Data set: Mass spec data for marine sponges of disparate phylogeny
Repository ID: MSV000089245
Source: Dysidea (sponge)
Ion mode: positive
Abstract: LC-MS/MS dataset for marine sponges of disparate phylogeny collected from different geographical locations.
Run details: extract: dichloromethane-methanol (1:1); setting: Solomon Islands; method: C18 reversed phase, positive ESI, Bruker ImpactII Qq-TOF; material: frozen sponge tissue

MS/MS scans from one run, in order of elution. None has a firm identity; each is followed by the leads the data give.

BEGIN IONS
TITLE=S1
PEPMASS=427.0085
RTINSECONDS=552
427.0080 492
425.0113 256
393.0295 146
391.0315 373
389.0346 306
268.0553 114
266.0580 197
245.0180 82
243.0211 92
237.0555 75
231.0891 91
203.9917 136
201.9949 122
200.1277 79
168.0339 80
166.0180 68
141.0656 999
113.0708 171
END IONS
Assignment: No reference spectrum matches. Formula: undetermined. Mass differences fit HCl to 391.0315. Small ions: 141.0656 C6H9N2O2+, 113.0708 C5H9N2O+.

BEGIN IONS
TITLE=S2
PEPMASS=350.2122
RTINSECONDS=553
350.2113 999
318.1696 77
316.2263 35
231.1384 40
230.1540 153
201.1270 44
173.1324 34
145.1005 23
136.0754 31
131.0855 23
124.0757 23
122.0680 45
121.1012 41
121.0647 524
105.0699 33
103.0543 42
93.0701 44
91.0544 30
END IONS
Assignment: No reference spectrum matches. Tentative formulas, best first: C23H28NO2+ (score 0.27, explains 85%). Small ions: 173.1324 C13H17+, 136.0754 C8H10NO+, 121.0647 C8H9O+, 105.0699 C8H9+, 103.0543 C8H7+, 93.0701 C7H9+, 91.0544 C7H7+.

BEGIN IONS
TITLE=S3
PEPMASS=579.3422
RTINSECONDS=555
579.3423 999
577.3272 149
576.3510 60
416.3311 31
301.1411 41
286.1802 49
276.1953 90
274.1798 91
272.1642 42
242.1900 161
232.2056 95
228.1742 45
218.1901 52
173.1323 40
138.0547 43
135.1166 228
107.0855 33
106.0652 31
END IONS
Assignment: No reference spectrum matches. Formula: undetermined. Small ions: 173.1323 C13H17+, 138.0547 C7H8NO2+, 107.0855 C8H11+, 106.0652 C7H8N+.
